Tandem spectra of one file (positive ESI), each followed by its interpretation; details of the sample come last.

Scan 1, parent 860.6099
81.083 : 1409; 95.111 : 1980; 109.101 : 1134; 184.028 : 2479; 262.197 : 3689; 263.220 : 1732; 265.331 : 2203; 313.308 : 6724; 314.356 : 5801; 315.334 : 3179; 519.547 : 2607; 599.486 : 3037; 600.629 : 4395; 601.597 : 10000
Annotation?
Ion formula C46H86NO13+; adduct and structure open. A better scan would help confirm this. Observed at 1365 s.

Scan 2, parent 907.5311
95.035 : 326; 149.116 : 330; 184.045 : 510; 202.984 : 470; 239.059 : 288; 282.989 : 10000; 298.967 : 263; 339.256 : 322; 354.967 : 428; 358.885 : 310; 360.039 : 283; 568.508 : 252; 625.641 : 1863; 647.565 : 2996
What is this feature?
Ion formula C47H81NaO13P+; adduct and structure open. A better scan would help confirm this. Observed at 1365 s.

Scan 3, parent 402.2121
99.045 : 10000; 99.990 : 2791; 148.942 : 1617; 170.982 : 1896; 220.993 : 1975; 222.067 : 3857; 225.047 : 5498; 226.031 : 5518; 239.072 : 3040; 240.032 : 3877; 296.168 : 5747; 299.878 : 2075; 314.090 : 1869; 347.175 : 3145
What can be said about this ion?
Ion formula probably C19H32NO8+. Much of the strong signal is not assigned to this ion. Observed at 1365 s.

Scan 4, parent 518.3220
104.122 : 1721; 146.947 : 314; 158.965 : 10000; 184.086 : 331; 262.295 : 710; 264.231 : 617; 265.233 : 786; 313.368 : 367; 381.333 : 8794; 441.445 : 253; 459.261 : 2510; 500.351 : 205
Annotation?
Ion formula C24H50NNaO7P+; adduct and structure open. Another ion of the same compound would help confirm this. Much of the strong signal is not assigned to this ion. Observed at 1365 s.

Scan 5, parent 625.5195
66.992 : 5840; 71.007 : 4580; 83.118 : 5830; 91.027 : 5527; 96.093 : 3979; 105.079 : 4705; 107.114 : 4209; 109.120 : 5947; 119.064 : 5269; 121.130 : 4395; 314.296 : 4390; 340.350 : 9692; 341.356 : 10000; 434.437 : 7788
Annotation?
Ion formula C41H69O4+; adduct and structure open. A better scan would help confirm this. Much of the strong signal is not assigned to this ion. Observed at 1365 s.

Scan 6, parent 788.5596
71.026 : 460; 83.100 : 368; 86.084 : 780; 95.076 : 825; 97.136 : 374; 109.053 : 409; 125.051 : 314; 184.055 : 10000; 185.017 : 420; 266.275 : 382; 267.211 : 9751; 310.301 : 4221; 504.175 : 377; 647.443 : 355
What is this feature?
Ion formula probably C46H79NO7P+. A better scan would help confirm this. Much of the strong signal is not assigned to this ion. Observed at 1365 s.

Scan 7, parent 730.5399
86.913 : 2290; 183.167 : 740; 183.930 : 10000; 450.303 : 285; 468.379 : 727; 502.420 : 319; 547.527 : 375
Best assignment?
Ion formula probably C40H77NO8P+. A better scan would help confirm this. Much of the strong signal is not assigned to this ion. Observed at 1366 s.

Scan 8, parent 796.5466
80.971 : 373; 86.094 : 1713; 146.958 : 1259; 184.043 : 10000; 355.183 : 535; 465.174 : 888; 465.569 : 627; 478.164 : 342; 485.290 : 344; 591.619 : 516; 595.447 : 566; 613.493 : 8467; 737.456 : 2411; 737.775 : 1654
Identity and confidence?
Tentatively the lipid PC 34:2;O (C42H80NO9P, [M+Na]+). Observed at 1366 s.

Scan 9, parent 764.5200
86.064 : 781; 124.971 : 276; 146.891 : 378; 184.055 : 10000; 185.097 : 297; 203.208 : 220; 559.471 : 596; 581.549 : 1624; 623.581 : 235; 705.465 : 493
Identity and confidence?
Ion formula probably C41H76NNaO8P+. Another ion of the same compound would help confirm this. Observed at 1366 s.

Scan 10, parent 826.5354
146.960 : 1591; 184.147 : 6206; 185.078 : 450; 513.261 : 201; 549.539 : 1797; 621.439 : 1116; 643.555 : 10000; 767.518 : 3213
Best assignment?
C46H78NNaO8P+; most likely C46H78NO8P as [M+Na]+. No structure assigned. A better scan would help confirm this. Observed at 1367 s.

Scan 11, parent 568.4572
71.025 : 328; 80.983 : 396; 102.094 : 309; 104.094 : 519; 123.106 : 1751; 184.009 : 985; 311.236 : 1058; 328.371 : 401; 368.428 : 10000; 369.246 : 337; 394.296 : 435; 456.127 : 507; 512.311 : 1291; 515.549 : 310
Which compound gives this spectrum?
Ion formula probably C33H62NO6+. A better scan would help confirm this. Observed at 1367 s.

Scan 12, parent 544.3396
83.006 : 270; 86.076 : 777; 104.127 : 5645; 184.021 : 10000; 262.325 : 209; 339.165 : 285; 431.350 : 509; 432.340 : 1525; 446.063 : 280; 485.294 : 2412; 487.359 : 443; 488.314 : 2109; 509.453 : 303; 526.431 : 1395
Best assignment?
Ion formula C28H51NO7P+; adduct and structure open. A better scan would help confirm this. Much of the strong signal is not assigned to this ion. Observed at 1367 s.

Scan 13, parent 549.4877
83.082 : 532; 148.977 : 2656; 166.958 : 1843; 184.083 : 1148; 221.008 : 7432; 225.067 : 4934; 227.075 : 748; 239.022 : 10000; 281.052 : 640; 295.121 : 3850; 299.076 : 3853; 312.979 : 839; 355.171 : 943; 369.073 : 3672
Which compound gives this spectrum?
Ion formula probably C35H65O4+. A better scan would help confirm this. Much of the strong signal is not assigned to this ion. Observed at 1367 s.

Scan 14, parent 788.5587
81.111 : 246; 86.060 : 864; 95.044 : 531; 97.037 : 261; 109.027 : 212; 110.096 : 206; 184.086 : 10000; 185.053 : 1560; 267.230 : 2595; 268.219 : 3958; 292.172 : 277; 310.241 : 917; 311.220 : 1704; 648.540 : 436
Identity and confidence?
Tentatively the lipid PC O-38:7;O (C46H80NO8P, [M+H-H2O]+). A better scan would help confirm this. Observed at 1367 s.

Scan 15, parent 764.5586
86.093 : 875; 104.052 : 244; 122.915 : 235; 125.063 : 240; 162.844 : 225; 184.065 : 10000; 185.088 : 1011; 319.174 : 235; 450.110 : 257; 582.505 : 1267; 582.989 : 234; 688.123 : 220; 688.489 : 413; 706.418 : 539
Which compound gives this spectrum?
Likely the lipid PC 36:4 (C44H80NO8P, [M+H-H2O]+). Observed at 1368 s.

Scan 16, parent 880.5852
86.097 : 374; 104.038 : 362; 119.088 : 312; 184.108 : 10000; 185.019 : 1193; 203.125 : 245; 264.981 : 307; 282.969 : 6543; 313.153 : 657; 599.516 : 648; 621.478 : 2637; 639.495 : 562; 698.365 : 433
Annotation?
Ion formula probably C52H83NO8P+. Likely class: Glycerophospholipids. A better scan would help confirm this. Observed at 1368 s.

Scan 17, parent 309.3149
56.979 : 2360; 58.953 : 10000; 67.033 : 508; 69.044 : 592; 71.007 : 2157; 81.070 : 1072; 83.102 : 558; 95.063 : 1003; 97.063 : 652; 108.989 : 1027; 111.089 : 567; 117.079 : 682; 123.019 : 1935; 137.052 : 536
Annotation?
No confident formula. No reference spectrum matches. Observed at 1368 s.

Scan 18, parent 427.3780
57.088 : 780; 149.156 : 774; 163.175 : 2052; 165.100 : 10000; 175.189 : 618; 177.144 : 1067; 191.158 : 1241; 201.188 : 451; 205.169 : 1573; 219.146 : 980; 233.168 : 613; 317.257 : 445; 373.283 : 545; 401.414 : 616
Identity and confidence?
Ion formula probably C26H51O4+. A better scan would help confirm this. Much of the strong signal is not assigned to this ion. Observed at 1368 s.

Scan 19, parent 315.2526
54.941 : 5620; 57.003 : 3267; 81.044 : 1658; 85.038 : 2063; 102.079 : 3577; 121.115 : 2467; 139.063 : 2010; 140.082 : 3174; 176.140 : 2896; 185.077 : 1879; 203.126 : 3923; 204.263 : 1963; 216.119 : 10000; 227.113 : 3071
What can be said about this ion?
Ion formula C18H35O4+; adduct and structure open. A better scan would help confirm this. Much of the strong signal is not assigned to this ion. Observed at 1369 s.

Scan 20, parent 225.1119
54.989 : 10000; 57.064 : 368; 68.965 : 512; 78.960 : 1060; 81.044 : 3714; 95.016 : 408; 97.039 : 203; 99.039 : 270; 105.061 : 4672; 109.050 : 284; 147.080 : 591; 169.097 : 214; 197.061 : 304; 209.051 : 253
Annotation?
Ion formula C12H17O4+; adduct and structure open. A better scan would help confirm this. Much of the strong signal is not assigned to this ion. Observed at 1369 s.

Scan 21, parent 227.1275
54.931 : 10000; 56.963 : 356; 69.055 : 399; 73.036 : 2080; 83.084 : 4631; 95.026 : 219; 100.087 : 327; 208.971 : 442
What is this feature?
Ion formula C12H19O4+; adduct and structure open. A better scan would help confirm this. Much of the strong signal is not assigned to this ion. Observed at 1369 s.

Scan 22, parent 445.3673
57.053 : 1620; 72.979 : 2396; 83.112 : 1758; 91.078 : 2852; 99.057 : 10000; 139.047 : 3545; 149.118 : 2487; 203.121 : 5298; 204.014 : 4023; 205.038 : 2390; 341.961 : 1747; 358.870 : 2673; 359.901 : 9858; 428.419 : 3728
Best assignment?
Likely siloxane background ion. A better scan would help confirm this. Observed at 1369 s.

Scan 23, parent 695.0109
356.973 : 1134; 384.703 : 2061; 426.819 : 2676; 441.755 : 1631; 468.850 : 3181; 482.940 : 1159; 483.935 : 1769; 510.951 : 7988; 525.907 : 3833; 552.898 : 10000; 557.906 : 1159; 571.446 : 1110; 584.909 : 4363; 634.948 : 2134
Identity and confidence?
Likely inorganic or metal-containing ion. Observed at 1369 s.

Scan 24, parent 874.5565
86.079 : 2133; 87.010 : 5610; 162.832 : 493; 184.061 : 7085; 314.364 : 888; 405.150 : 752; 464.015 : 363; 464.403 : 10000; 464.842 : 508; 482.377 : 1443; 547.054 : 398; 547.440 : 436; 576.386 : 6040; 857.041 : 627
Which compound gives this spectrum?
Ion formula probably C47H82NNaO10P+. Another ion of the same compound would help confirm this. Observed at 1369 s.

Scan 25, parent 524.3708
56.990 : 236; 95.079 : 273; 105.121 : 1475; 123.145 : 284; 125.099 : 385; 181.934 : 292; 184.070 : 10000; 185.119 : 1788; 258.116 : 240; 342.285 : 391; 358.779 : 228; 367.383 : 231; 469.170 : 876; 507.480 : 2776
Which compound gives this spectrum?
Ion formula C26H55NO7P+; adduct and structure open. Observed at 1369 s.

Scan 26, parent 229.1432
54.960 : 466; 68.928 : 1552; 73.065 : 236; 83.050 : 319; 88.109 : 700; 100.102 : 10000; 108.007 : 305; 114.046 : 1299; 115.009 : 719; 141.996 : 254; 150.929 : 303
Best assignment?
Ion formula probably C12H21O4+. Another ion of the same compound would help confirm this. Much of the strong signal is not assigned to this ion. Observed at 1370 s.

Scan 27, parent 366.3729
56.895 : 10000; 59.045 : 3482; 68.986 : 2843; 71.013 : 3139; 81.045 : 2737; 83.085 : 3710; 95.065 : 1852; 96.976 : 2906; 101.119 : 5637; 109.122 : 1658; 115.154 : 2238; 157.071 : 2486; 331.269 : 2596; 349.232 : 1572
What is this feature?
Ion formula probably C24H48NO+. Observed at 1370 s.

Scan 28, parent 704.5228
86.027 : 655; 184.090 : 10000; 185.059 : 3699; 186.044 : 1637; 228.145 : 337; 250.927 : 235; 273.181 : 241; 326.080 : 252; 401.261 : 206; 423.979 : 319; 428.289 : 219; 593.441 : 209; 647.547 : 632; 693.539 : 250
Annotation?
Ion formula C38H75NO8P+; adduct and structure open. A better scan would help confirm this. Observed at 1370 s.

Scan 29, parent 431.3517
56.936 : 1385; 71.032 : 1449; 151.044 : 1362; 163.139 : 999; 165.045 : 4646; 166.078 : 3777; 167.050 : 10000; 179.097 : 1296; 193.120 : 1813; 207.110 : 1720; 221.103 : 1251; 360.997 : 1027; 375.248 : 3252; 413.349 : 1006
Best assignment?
Ion formula probably C28H47O3+. A better scan would help confirm this. Observed at 1370 s.

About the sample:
Source: Homo sapiens
Acquired on: Orbitrap Eclipse
Sample metadata: method: MS/MS in quadrupole linear ion trap; material: plasma (NIST SRM 1950 reference material)
Dataset: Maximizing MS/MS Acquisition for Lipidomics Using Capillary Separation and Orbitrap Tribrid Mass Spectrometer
Tags: lipidomics, nanoLC, tribrid instrument
Repository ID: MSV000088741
